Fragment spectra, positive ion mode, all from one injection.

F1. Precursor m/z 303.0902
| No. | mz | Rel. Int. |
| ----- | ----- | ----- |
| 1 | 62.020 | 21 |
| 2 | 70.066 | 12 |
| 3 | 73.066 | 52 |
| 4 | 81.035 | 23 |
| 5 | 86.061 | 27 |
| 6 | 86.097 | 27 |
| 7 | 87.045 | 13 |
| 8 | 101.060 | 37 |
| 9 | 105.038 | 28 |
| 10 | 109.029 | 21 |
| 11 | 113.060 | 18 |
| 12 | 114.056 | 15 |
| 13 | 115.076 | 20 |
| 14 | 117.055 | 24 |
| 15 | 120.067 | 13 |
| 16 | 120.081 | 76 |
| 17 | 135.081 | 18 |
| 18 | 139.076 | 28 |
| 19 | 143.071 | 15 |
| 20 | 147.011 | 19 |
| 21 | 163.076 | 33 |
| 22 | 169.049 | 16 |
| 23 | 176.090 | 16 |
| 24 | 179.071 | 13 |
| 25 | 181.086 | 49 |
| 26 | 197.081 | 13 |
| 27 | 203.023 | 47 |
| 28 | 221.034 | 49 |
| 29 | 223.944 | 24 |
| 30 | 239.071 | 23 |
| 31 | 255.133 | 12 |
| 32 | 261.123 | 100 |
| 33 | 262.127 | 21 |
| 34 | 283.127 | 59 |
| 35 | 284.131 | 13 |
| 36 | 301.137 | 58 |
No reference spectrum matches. No confident formula. Fragments with one fitting formula: 120.081 C8H10N+, 117.055 C5H9O3+, 109.029 C6H5O2+, 101.060 C5H9O2+, 86.097 C5H12N+, 86.061 C4H8NO+, 81.035 C5H5O+, 73.066 C4H9O+. Elutes at 205 s.

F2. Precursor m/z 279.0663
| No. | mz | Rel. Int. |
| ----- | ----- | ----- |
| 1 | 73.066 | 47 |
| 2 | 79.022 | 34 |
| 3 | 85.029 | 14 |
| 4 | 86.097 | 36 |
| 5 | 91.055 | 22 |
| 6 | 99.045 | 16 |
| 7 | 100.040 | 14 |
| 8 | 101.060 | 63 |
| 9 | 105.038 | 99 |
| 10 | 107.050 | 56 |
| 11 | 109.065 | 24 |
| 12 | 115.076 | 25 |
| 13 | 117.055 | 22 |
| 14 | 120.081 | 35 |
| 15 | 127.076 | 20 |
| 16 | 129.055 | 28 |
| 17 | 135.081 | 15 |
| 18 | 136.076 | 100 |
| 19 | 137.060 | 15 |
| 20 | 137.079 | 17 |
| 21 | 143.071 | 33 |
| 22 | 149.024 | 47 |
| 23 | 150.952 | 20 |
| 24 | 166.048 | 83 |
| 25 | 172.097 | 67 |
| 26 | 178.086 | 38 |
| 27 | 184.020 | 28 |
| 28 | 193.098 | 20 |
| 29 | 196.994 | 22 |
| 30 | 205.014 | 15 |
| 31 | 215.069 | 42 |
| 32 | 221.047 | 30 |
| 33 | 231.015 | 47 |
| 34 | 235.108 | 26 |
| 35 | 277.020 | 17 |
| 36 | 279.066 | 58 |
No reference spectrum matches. No confident formula. Fragments with one fitting formula: 143.071 C7H11O3+, 136.076 C8H10NO+, 129.055 C6H9O3+, 120.081 C8H10N+, 107.050 C7H7O+, 101.060 C5H9O2+, 86.097 C5H12N+, 73.066 C4H9O+. Elutes at 207 s.

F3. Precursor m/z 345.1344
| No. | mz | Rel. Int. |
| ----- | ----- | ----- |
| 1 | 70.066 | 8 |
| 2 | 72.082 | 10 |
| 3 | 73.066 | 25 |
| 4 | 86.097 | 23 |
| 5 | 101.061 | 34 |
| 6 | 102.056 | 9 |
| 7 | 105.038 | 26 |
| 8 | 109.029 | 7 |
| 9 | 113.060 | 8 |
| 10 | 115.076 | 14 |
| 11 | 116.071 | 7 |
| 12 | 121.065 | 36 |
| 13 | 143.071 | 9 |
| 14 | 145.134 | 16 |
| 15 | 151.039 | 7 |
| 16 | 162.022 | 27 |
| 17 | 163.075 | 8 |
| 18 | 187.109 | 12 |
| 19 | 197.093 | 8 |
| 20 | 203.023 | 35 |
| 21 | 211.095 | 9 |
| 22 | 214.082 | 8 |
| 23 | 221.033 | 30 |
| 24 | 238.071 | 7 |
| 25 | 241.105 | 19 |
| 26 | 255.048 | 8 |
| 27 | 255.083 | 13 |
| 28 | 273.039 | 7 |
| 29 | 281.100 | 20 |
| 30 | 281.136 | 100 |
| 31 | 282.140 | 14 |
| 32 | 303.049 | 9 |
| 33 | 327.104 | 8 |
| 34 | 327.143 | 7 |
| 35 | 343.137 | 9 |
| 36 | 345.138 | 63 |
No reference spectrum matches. No confident formula. Fragments with one fitting formula: 145.134 C7H17N2O+, 115.076 C6H11O2+, 113.060 C6H9O2+, 102.056 C4H8NO2+, 101.061 C5H9O2+, 86.097 C5H12N+, 73.066 C4H9O+, 72.082 C4H10N+. Elutes at 207 s.

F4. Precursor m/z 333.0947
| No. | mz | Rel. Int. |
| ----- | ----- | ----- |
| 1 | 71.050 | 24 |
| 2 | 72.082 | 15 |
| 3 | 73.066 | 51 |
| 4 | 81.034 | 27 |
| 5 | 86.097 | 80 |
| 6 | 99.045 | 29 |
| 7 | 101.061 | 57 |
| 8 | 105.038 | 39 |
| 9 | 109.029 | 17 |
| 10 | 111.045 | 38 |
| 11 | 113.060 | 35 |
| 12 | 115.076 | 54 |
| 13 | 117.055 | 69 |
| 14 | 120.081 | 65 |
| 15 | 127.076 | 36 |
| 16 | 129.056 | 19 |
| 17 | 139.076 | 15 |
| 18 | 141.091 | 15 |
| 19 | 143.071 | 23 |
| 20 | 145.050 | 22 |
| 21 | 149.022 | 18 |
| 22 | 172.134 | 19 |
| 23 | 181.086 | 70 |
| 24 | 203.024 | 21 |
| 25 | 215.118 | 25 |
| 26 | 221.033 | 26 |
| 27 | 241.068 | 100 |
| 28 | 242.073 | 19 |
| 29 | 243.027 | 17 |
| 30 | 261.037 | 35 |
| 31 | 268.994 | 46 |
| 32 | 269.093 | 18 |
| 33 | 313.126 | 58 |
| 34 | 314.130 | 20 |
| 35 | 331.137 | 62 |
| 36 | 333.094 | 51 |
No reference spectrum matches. No confident formula. Fragments with one fitting formula: 127.076 C7H11O2+, 120.081 C8H10N+, 117.055 C5H9O3+, 115.076 C6H11O2+, 111.045 C6H7O2+, 101.061 C5H9O2+, 86.097 C5H12N+, 73.066 C4H9O+. Elutes at 208 s.

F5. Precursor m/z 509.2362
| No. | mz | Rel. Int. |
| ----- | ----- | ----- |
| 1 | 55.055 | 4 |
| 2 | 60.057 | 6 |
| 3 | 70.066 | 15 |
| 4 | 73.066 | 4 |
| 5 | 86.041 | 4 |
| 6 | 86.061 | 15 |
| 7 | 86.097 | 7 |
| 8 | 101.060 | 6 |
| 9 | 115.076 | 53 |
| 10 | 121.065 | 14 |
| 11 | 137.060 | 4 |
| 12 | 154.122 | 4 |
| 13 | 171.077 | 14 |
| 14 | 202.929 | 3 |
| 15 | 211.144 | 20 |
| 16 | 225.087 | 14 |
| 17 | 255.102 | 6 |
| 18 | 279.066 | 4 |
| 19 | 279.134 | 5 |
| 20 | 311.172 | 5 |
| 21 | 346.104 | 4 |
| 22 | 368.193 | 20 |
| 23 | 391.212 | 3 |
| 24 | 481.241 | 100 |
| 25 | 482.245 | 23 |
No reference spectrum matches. Formula candidates: C21H37N2O12+, score 0.14. Fragments with one fitting formula: 171.077 C7H11N2O3+, 115.076 C6H11O2+, 101.060 C5H9O2+, 86.097 C5H12N+, 86.061 C4H8NO+, 70.066 C4H8N+. Elutes at 209 s.

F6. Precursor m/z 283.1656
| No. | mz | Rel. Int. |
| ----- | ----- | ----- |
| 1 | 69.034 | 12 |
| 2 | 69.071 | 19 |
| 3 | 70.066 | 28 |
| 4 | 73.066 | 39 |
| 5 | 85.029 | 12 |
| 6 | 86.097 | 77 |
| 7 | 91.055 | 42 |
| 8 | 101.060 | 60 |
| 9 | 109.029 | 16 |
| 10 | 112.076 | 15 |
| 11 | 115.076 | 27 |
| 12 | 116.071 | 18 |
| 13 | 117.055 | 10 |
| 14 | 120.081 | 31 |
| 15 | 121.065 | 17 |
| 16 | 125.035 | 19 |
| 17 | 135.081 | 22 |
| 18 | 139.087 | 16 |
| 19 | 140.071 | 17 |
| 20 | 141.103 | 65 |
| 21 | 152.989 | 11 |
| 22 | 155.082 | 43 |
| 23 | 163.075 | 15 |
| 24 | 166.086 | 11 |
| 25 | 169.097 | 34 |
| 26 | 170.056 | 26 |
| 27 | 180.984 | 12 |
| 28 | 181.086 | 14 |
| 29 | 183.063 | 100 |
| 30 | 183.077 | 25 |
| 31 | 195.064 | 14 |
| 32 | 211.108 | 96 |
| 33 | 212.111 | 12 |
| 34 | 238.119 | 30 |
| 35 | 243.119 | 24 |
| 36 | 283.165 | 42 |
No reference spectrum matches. No confident formula. Fragments with one fitting formula: 125.035 C5H5N2O2+, 120.081 C8H10N+, 115.076 C6H11O2+, 101.060 C5H9O2+, 91.055 C7H7+, 86.097 C5H12N+, 73.066 C4H9O+, 70.066 C4H8N+. Elutes at 210 s.

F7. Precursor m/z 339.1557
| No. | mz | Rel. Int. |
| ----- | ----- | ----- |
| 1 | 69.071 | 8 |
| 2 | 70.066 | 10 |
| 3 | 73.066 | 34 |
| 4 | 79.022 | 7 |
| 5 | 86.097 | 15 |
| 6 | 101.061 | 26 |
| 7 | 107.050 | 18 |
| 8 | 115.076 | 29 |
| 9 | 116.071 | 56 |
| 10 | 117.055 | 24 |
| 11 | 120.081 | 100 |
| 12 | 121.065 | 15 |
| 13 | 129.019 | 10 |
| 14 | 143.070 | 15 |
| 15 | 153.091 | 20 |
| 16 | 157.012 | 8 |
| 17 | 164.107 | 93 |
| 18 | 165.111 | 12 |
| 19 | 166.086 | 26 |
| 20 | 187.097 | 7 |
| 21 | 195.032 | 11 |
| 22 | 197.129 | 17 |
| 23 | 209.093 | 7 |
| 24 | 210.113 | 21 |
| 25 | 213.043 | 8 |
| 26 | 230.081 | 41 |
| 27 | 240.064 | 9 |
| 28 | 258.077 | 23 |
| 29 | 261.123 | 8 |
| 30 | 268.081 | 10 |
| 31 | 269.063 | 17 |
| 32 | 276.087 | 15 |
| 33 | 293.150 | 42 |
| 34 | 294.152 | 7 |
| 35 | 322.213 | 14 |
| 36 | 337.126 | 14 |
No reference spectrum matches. Formula candidates: C16H23N2O6+, score 0.66. Top candidate: [M+H]+ of C16H22N2O6. Under C16H23N2O6+: peaks explained: 164.107 C10H14NO+, 120.081 C8H10N+. Mass differences fit C5H7NO3 to 210.113. Elutes at 210 s.

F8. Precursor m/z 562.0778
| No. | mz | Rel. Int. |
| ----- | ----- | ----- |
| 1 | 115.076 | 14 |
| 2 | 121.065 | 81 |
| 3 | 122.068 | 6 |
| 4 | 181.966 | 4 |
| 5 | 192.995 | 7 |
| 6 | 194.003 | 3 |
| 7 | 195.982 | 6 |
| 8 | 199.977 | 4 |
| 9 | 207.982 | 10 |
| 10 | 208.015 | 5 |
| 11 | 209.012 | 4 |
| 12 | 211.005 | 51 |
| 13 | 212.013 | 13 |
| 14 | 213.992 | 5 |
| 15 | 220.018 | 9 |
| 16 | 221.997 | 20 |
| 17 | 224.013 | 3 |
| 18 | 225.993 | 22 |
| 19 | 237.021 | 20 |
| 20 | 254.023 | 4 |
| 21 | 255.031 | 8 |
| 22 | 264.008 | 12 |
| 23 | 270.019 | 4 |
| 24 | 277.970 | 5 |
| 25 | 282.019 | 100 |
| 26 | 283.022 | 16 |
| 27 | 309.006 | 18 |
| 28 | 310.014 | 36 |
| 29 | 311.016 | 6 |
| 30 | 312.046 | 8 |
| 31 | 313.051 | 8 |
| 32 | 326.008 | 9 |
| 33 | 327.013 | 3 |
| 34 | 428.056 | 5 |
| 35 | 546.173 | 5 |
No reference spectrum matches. No confident formula. Fragments with one fitting formula: 115.076 C6H11O2+. Elutes at 211 s.

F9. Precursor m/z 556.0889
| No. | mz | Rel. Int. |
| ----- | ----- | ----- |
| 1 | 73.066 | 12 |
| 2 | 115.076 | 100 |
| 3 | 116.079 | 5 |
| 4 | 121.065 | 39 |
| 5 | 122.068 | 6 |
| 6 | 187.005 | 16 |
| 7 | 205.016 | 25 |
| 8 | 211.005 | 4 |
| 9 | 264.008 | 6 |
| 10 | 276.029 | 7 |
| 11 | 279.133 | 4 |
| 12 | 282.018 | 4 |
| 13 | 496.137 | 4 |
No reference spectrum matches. No confident formula. Fragments with one fitting formula: 115.076 C6H11O2+, 73.066 C4H9O+. Elutes at 211 s.

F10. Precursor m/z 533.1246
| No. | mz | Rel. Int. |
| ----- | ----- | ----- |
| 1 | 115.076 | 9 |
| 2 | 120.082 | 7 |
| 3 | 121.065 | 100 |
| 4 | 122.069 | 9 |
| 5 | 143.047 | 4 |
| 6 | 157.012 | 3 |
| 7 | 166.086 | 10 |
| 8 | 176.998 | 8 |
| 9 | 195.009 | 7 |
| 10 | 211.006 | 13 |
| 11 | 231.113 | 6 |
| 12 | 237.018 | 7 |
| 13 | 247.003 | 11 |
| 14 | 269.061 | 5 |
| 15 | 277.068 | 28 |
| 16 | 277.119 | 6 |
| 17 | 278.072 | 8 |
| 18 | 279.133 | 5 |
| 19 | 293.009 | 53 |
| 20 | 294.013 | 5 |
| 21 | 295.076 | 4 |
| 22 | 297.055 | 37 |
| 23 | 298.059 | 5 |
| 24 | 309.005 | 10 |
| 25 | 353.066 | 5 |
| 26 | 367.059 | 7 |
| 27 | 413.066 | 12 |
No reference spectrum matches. No confident formula. Fragments with one fitting formula: 120.082 C8H10N+, 115.076 C6H11O2+. Elutes at 213 s.

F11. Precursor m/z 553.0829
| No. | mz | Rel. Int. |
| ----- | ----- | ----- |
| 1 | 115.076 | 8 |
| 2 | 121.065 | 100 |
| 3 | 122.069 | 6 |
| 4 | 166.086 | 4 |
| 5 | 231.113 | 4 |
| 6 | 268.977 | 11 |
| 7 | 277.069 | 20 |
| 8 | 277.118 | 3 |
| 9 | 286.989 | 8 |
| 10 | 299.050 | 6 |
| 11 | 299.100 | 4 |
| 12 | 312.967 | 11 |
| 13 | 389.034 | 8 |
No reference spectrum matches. No confident formula. Fragments with one fitting formula: 115.076 C6H11O2+. Elutes at 213 s.

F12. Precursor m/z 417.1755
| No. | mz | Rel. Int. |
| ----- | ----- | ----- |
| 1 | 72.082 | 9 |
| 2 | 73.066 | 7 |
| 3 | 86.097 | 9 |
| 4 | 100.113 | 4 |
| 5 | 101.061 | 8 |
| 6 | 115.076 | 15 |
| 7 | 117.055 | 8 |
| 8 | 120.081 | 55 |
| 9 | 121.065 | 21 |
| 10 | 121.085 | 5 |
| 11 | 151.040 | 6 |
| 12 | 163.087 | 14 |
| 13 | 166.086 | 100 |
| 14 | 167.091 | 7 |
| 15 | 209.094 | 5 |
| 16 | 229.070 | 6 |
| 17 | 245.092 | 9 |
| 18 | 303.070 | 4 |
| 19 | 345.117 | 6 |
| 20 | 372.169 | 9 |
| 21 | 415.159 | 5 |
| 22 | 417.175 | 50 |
Main product ions: 166.086 C9H12NO2+, 120.081 C8H10N+, 115.076 C6H11O2+. Tentative composition C20H25N4O6+. Elutes at 217 s.
Ranked candidates for C10H12N2O3 [2M+H]+: N-carbamoylphenylalanine, NC(=O)NC(Cc1ccccc1)C(=O)O 30%; not listed 70%

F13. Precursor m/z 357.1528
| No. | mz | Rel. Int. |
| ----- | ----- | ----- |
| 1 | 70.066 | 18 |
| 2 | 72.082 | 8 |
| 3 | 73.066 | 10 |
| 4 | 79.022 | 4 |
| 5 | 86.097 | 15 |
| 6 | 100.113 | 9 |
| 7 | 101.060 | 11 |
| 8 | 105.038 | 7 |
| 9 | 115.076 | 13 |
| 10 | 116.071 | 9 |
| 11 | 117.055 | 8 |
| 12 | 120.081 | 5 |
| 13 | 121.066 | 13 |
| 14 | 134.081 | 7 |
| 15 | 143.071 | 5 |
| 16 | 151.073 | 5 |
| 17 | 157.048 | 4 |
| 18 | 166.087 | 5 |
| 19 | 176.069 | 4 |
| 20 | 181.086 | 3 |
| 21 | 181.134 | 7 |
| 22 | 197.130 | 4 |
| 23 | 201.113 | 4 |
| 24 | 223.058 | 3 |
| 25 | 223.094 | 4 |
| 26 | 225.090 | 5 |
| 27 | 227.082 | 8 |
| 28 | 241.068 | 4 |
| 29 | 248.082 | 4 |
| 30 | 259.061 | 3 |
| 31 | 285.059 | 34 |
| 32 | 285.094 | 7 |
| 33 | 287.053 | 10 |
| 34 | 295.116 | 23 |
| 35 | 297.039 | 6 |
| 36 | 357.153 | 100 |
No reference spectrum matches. No confident formula. Fragments with one fitting formula: 117.055 C5H9O3+, 116.071 C5H10NO2+, 115.076 C6H11O2+, 101.060 C5H9O2+, 100.113 C6H14N+, 86.097 C5H12N+, 73.066 C4H9O+, 70.066 C4H8N+. Elutes at 218 s.

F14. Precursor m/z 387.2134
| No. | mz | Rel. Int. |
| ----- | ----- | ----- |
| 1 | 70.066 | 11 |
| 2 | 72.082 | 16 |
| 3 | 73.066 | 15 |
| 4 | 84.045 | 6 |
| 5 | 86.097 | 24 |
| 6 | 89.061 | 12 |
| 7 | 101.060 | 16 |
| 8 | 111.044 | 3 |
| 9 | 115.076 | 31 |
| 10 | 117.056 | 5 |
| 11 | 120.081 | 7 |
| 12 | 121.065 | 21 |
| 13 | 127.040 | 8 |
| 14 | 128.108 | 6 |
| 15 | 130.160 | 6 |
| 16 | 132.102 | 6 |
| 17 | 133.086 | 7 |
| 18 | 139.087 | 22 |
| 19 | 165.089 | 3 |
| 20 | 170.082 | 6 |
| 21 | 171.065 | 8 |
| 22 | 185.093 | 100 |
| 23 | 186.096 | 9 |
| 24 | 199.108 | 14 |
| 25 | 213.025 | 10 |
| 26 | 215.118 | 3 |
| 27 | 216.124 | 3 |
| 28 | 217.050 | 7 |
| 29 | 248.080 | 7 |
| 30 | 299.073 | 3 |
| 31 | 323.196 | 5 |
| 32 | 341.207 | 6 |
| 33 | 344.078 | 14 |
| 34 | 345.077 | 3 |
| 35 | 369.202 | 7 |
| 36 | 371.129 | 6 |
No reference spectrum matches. Formula candidates: C18H31N2O7+, score 0.57. Top candidate: [M+H]+ of C18H30N2O7. Under C18H31N2O7+: peaks explained: 185.093 C8H13N2O3+, 139.087 C7H11N2O+, 115.076 C6H11O2+, 101.060 C5H9O2+, 86.097 C5H12N+, 72.082 C4H10N+. Elutes at 219 s.

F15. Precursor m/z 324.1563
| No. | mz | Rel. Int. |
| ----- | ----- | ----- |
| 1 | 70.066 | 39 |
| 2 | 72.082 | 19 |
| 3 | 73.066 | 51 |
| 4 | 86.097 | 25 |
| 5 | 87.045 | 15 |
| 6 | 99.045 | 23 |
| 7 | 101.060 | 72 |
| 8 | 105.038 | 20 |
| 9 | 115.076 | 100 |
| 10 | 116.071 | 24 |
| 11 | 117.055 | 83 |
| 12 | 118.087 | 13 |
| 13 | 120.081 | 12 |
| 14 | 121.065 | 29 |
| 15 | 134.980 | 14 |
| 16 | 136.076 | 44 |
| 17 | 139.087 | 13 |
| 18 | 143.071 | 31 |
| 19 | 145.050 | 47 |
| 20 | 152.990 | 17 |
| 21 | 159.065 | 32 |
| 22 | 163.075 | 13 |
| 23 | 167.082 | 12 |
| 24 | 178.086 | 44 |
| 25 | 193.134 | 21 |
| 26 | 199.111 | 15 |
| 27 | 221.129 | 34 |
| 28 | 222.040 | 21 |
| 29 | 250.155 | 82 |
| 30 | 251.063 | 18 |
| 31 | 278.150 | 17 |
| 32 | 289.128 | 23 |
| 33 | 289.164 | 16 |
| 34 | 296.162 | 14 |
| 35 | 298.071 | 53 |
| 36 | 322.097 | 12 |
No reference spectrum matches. Formula candidates: C15H22N3O5+, score 0.24. Mass differences fit CO to 296.162. Fragments with one fitting formula: 117.055 C5H9O3+, 116.071 C5H10NO2+, 115.076 C6H11O2+, 101.060 C5H9O2+, 99.045 C5H7O2+, 86.097 C5H12N+, 73.066 C4H9O+, 70.066 C4H8N+. Elutes at 220 s.

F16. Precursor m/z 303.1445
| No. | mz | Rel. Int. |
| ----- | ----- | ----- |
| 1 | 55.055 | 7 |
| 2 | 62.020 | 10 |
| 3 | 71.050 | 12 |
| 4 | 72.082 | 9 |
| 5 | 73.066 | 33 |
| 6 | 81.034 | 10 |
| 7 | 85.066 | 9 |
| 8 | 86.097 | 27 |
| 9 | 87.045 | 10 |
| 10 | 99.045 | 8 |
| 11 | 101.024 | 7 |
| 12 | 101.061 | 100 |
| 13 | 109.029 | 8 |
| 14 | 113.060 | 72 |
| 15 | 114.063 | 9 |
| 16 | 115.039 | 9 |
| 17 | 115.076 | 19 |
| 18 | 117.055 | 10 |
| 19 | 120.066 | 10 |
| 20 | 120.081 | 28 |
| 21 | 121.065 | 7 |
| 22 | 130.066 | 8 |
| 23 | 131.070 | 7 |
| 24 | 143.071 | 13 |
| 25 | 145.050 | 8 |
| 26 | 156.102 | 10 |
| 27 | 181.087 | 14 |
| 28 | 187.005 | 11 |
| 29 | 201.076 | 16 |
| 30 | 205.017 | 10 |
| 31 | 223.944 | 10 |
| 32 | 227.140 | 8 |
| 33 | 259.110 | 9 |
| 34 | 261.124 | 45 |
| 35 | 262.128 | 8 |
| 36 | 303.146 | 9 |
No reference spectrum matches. Formula candidates: C15H19N4O3+, score 0.45. Fragments with one fitting formula: 143.071 C7H11O3+, 120.081 C8H10N+, 115.076 C6H11O2+, 113.060 C6H9O2+, 101.061 C5H9O2+, 86.097 C5H12N+, 73.066 C4H9O+, 71.050 C4H7O+. Elutes at 220 s.

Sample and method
Organism: Fusarium fujikuroi
Mass spectrometer: Q Exactive
Run details: treatment: conditioned medium of R. solanacearum GMI1000 (ralsolamycin producer); material: culture extract; medium: low-nitrogen ICI medium (6 mM NH4NO3)
Study: Fusarium
Accession: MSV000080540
